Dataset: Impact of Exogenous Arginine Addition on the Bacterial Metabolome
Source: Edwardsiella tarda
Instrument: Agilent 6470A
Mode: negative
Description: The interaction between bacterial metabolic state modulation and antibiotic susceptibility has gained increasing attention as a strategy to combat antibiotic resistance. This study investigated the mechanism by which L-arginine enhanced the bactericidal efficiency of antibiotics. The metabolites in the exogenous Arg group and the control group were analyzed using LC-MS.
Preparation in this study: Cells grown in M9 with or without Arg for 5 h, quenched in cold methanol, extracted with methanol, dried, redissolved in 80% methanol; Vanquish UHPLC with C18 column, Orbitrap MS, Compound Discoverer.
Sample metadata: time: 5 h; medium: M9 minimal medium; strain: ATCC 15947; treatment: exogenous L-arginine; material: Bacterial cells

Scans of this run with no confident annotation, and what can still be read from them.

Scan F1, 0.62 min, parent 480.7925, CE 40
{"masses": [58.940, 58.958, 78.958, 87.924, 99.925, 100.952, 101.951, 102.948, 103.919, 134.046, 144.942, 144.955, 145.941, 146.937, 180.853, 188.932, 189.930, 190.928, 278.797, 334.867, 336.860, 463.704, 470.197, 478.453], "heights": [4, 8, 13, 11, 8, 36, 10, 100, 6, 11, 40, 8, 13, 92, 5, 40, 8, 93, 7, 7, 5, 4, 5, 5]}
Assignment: Reads as inorganic or metal-containing ion. Confidence 0.80.

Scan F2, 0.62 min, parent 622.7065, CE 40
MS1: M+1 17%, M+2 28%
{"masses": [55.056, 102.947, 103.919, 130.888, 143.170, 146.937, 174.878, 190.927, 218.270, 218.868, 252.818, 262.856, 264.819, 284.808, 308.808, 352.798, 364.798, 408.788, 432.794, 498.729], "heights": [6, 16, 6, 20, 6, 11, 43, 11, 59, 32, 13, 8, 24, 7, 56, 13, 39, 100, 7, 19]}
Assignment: Reads as inorganic or metal-containing ion. Confidence 0.80.

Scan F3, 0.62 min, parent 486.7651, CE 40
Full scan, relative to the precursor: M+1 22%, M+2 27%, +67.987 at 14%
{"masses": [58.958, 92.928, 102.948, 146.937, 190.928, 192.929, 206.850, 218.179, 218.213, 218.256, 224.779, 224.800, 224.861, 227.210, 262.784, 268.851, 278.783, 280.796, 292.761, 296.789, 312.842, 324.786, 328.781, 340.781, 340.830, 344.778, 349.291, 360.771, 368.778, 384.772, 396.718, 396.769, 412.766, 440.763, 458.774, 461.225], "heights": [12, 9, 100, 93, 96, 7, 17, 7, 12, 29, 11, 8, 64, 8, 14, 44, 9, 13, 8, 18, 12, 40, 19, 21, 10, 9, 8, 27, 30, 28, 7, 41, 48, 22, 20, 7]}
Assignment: Reads as inorganic or metal-containing ion. Confidence 0.80.

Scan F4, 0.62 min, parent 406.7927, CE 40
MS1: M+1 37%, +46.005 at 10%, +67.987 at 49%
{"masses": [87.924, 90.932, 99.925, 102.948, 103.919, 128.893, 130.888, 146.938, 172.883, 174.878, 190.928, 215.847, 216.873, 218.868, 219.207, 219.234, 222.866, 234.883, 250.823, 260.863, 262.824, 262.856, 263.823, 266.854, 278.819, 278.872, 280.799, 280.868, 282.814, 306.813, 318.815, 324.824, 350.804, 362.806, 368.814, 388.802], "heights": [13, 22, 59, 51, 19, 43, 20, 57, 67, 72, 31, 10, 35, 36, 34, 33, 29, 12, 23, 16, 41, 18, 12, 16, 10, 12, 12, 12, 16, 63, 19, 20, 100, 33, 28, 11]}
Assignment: Reads as inorganic or metal-containing ion. Confidence 0.80.

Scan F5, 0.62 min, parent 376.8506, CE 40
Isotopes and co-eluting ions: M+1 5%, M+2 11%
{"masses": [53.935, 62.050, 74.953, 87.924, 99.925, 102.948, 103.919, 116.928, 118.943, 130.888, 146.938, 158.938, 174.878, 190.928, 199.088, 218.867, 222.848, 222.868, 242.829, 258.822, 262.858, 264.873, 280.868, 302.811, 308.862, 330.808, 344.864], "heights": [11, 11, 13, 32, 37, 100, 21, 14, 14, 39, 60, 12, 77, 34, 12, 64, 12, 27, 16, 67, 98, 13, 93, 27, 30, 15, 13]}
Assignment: Reads as inorganic or metal-containing ion. Confidence 0.80.

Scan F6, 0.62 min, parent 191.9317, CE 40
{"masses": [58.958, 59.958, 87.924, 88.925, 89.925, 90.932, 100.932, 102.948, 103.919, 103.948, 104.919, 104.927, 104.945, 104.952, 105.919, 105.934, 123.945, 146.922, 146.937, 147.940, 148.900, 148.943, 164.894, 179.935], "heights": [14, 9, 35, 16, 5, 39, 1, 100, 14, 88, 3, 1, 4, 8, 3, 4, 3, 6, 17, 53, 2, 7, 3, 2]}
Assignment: Reads as inorganic or metal-containing ion. Confidence 0.80.

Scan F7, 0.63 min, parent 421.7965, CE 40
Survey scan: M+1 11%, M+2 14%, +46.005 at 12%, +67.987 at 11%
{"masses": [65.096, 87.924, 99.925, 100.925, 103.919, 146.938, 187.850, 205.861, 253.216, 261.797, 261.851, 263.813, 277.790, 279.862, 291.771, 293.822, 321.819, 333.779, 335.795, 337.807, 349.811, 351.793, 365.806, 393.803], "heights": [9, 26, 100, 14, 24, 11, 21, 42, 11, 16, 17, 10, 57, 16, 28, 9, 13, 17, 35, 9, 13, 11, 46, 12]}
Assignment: Reads as inorganic or metal-containing ion. Confidence 0.80.

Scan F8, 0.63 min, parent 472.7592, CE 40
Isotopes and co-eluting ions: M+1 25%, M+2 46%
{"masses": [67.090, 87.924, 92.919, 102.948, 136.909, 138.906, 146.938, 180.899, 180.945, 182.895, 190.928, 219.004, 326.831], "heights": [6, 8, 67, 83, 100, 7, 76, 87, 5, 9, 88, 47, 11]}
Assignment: Reads as inorganic or metal-containing ion. Confidence 0.80.

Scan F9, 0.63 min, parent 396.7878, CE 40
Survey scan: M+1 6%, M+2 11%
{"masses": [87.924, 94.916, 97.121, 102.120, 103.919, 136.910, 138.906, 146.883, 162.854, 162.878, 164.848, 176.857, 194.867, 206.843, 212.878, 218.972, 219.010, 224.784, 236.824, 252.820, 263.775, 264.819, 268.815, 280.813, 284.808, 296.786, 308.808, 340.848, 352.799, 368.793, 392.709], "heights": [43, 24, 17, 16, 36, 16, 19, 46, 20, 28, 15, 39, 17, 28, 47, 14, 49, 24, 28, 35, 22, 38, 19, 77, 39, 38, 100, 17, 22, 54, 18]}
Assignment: Reads as inorganic or metal-containing ion. Confidence 0.80.

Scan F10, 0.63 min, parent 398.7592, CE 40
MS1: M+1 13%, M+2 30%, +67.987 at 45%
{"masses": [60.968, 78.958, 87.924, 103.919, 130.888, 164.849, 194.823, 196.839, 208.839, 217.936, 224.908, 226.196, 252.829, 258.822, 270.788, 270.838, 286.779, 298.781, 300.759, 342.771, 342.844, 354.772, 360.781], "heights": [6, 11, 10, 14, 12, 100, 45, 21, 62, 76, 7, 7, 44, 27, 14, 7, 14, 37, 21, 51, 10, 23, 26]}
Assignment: Reads as inorganic or metal-containing ion. Confidence 0.80.

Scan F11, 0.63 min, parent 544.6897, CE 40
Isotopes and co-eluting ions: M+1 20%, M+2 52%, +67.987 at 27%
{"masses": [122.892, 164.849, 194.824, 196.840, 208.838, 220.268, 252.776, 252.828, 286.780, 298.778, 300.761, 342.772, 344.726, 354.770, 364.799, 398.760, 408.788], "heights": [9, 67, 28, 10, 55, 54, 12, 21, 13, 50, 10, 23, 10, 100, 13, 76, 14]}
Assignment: Reads as inorganic or metal-containing ion. Confidence 0.80.

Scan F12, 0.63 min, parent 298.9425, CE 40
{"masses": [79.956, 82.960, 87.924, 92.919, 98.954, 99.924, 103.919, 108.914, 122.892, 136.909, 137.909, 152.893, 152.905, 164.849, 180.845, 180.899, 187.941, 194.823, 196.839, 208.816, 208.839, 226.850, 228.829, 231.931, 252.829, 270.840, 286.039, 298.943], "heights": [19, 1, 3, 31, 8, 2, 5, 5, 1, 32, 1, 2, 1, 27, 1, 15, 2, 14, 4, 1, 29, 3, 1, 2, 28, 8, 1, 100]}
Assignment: Reads as inorganic or metal-containing ion. Confidence 0.80. The spectrum may be mixed.

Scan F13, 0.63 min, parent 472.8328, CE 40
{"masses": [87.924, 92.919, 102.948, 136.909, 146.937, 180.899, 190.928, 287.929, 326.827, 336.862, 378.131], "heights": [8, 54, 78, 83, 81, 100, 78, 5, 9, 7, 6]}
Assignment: Reads as inorganic or metal-containing ion. Confidence 0.80. The spectrum may be mixed.

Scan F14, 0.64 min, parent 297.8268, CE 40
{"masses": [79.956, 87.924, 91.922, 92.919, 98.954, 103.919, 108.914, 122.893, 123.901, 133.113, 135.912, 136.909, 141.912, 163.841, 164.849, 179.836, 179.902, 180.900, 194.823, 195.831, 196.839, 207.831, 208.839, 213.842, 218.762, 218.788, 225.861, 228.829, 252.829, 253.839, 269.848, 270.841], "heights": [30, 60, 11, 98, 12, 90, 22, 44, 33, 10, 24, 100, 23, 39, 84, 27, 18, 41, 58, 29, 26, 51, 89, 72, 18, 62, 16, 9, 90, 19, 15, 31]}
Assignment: Reads as inorganic or metal-containing ion. Confidence 0.80.

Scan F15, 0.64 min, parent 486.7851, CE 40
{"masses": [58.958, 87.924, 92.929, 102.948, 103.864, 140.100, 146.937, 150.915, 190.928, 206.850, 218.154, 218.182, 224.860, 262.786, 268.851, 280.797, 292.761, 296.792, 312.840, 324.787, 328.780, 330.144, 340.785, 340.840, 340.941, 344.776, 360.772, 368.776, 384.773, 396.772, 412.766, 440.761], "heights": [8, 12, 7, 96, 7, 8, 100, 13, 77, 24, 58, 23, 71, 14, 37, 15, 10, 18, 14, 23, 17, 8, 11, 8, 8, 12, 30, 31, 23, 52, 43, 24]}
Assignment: Reads as inorganic or metal-containing ion. Confidence 0.80. The spectrum may be mixed.
